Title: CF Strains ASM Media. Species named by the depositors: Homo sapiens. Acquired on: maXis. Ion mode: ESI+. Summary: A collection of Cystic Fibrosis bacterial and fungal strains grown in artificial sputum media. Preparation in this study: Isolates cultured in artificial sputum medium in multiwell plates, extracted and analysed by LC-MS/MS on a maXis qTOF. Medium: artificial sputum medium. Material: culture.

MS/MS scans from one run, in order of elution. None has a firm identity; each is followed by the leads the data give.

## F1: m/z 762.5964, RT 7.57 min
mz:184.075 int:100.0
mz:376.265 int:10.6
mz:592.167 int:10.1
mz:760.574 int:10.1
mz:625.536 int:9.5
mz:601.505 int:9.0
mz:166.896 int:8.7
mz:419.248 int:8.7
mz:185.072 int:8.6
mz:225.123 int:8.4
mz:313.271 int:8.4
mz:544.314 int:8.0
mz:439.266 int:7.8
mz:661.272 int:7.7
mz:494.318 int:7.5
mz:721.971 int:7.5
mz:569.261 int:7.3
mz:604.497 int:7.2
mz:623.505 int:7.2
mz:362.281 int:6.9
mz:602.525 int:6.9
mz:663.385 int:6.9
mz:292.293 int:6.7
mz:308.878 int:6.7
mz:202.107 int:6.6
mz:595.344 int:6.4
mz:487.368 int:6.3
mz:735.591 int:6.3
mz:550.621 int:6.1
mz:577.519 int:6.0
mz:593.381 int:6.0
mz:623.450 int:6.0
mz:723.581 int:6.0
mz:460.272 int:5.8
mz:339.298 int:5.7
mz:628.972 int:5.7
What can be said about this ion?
A weak lead: PC 34:0, C42H85NO8P, [M]+.
Peak assignments: 202.107 C9H16NO4+; 225.123 C9H22O4P+; 313.271 C19H37O3+; 376.265 C26H34NO+; 577.519 C37H69O4+ loss of C5H16NO4P; 602.525 C35H73NO4P+ loss of C7H12O4; 623.505 C34H72O7P+ loss of C8H13NO; 735.591 C41H84O8P+ loss of HCN

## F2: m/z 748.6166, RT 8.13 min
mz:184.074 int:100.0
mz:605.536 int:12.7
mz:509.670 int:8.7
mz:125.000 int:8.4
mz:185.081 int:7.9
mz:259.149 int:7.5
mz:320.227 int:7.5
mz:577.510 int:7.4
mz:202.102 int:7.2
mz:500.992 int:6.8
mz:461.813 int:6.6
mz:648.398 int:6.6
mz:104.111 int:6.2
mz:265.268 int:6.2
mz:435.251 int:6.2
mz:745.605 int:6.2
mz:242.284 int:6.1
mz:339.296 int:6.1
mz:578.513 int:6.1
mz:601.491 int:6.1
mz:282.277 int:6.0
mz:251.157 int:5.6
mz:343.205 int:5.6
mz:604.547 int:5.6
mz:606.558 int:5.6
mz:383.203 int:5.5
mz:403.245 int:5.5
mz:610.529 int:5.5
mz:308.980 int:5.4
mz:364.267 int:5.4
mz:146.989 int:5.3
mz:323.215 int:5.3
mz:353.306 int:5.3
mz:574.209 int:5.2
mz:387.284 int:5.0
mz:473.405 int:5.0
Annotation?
A weak lead: PC O-34:0, C42H86NO7P, [M+H]+.
Peak assignments: 125.000 C2H6O4P+; 185.081 C9H13O4+; 242.284 C16H36N+; 353.306 C22H41O3+; 606.558 C35H77NO4P+ loss of C7H10O3

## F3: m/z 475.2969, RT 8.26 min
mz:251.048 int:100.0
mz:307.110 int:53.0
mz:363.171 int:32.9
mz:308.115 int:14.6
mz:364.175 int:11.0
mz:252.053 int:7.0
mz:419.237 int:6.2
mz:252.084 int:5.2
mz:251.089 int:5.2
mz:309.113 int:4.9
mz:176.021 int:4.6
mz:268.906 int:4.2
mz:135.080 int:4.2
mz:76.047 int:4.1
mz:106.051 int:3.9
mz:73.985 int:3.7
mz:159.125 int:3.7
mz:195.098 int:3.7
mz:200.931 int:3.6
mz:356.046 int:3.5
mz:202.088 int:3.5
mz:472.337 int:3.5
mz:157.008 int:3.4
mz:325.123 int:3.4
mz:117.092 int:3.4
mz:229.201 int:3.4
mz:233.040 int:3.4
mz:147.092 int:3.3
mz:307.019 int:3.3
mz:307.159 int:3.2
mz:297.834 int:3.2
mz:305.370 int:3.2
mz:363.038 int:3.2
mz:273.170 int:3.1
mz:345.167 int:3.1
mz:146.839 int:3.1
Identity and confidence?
Tentatively bis(2,4-ditert-butylphenyl) hydrogen phosphate, CC(C)(C)c1ccc(OP(=O)(O)Oc2ccc(C(C)(C)C)cc2C(C)(C)C)c(C(C)(C)C)c1 (C28H43O4P, [M+H]+). Class: Organic phosphoric acids and derivatives.
Possible structures for C28H43O4P [M+H]+ (probability): bis(2,4-ditert-butylphenyl) hydrogen phosphate, CC(C)(C)c1ccc(OP(=O)(O)Oc2ccc(C(C)(C)C)cc2C(C)(C)C)c(C(C)(C)C)c1 (66%); none of these (34%)
Peak assignments: 135.080 C9H11O+; 307.110 C16H20O4P+ loss of C12H24; 363.171 C20H28O4P+ loss of C8H16; 419.237 C24H36O4P+ loss of C4H8
